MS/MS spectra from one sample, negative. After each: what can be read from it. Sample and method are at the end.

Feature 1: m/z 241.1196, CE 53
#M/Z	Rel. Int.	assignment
91.9911	100.0
174.0744	47.2
241.1198	46.0	precursor
235.7625	45.2
198.8731	43.1
82.0302	38.1	C4H4NO-
ID: Likely formula C11H18N2O4 ([M-H]-, ion C11H17N2O4-). This scan alone may not settle the call. The spectrum may be mixed. It comes off at 1.9 min.
Structure candidates for C11H18N2O4 [M-H]-, most likely first: 17% Pyroglutamylleucine, CC(C)CC(NC(=O)C1CCC(=O)N1)C(=O)O | 4% PyroglutamylIsoleucine, CCC(C)C(NC(=O)C1CCC(=O)N1)C(=O)O | 79% something else

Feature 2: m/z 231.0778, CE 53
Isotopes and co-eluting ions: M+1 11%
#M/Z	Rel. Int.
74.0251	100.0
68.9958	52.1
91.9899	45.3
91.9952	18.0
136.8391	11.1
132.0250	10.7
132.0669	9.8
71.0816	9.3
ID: No confident match or formula. It comes off at 1.8 min.

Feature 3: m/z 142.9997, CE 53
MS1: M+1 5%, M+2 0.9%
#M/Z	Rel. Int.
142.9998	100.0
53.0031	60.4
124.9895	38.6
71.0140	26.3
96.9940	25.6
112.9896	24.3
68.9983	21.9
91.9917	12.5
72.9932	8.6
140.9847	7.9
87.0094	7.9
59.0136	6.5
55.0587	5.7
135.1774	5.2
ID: Mass differences fit H2O to 124.9895, CH2O to 112.9896, CH2O2 to 96.9940, C2H2O3 to 68.9983. Fragments with one fitting formula: 72.9932 C2HO3-, 71.0140 C3H3O2-. It comes off at 2.0 min.

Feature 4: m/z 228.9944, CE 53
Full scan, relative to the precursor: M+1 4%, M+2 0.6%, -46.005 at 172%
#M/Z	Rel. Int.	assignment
68.9959	100.0	CF3-
112.9872	31.1
182.9897	8.8	C3HF6O2- (loss of CH2O2)
ID: Tentative composition C4H3F6O4-. It comes off at 2.0 min.

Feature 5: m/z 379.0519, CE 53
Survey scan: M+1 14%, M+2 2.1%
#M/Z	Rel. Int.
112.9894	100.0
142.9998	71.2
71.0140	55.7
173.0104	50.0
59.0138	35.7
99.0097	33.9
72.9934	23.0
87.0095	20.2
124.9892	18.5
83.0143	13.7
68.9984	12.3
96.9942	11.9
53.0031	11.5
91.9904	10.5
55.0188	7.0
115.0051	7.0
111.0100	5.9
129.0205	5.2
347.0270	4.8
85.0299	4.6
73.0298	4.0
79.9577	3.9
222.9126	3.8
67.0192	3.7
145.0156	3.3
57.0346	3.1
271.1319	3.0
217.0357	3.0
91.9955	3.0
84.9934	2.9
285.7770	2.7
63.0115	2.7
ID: Fragments with one fitting formula: 83.0143 C4H3O2-, 72.9934 C2HO3-, 71.0140 C3H3O2-, 59.0138 C2H3O2-, 55.0188 C3H3O-. It comes off at 2.1 min.

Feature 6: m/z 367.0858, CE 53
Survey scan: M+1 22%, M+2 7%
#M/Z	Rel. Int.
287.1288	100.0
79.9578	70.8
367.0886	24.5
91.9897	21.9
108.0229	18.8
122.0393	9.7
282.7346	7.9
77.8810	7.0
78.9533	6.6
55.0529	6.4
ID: Formula candidates: C17H19O7S- 0.68. The first would be C17H20O7S as [M-H]-. Mass differences fit SO3 to 287.1288. It comes off at 2.0 min.

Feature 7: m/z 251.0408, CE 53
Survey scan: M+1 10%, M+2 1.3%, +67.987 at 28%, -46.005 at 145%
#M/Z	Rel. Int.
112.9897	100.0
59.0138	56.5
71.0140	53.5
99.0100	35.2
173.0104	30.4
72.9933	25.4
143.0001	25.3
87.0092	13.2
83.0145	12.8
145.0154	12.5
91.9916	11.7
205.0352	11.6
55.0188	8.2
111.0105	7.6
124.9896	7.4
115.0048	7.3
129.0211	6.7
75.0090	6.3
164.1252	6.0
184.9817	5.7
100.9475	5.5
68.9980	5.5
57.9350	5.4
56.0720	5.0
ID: Tentative composition C8H11O9-. It comes off at 2.0 min.

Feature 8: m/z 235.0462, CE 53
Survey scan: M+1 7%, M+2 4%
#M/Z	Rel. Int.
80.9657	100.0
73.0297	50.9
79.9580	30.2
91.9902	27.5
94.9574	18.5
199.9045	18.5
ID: Reads as inorganic or metal-containing ion. It comes off at 2.0 min.

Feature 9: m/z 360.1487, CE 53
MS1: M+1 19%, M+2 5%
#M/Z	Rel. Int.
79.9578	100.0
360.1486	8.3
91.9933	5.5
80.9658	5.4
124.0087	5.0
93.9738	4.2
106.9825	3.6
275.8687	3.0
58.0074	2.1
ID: Formula candidates: C16H26NO6S- 0.36. It comes off at 2.0 min.

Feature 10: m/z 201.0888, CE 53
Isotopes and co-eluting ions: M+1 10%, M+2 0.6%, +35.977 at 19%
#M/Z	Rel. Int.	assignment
88.0411	100.0	C3H6NO2-
115.0893	66.3
201.0892	36.9	precursor
98.0620	12.1	C5H8NO-
87.0570	12.0	C3H7N2O-
91.9921	10.4
157.0990	8.4	C7H13N2O2- (loss of CO2)
58.0298	7.5	C2H4NO-
182.1070	5.7
138.8972	5.6
58.0781	4.8
85.8751	4.7
ID: [M-H]- of C8H14N2O4; probably 2-[[(2S)-2-acetamidopropanoyl]amino]propanoic acid, CC(=O)NC(C)C(=O)NC(C)C(=O)O or a near isomer. It comes off at 1.8 min.
Structure candidates for C8H14N2O4 [M-H]-, most likely first: 71% 2-[[(2S)-2-acetamidopropanoyl]amino]propanoic acid, CC(=O)NC(C)C(=O)NC(C)C(=O)O | 29% something else

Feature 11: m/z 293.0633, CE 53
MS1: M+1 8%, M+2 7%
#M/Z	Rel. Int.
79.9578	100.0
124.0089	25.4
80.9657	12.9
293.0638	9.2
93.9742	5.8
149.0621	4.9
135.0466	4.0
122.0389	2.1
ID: Formula candidates: C10H17N2O4S2- 0.17. It comes off at 1.9 min.

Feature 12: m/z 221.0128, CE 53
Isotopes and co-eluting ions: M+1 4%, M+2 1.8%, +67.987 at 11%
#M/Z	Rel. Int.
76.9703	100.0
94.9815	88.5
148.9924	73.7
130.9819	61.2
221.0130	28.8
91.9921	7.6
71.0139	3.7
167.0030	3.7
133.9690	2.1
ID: Reads as inorganic or metal-containing ion. It comes off at 2.0 min.

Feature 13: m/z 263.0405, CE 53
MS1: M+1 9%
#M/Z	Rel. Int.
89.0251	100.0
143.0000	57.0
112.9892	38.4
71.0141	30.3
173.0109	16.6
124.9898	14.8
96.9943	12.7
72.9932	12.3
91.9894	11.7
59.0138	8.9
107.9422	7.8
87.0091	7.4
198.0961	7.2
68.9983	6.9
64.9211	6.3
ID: Fragments with one fitting formula: 87.0091 C3H3O3-, 72.9932 C2HO3-, 71.0141 C3H3O2-, 59.0138 C2H3O2-. It comes off at 2.0 min.

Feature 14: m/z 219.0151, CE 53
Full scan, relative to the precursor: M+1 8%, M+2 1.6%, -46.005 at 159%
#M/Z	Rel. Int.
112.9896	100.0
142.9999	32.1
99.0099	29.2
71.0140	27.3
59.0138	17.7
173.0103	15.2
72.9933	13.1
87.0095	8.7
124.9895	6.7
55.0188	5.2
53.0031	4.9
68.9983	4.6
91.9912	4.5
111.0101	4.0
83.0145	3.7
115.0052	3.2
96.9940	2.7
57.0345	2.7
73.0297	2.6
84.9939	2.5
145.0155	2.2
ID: Ion formula C7H7O8-; adduct and structure open. It comes off at 2.1 min.

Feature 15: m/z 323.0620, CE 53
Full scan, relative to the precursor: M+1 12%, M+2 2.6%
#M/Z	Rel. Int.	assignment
73.0297	100.0	C3H5O2-
117.0209	49.1
99.0098	7.0	C4H3O3-
91.9915	3.7
ID: Tentative composition C11H15O11-. Another ion of the same compound would help confirm this. It comes off at 2.0 min.

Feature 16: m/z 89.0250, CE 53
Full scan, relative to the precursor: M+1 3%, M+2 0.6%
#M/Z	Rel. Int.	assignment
89.0251	100.0	precursor
71.0140	3.5	C3H3O2- (loss of H2O)
87.0091	1.8
52.9819	0.6
ID: Tentative composition C3H5O3-. It comes off at 1.9 min.
Structure candidates for C3H6O3 [M-H]-, most likely first: 28% Dihydroxyacetone, O=C(CO)CO | 8% Lactic acid, CC(O)C(=O)O | 6% 1,1-dihydroxypropan-2-one, CC(=O)C(O)O | 58% something else

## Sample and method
Sample origin: Mus musculus
Mass spectrometer: Thermo Q Exactive Orbitrap
Study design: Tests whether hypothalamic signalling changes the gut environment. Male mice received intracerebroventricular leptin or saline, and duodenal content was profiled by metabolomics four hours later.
Run details: treatment: intracerebroventricular leptin; material: duodenum intestinal content; dose: 3 µg per mouse; time: 4 h after injection; treatment group: Leptin
Dataset: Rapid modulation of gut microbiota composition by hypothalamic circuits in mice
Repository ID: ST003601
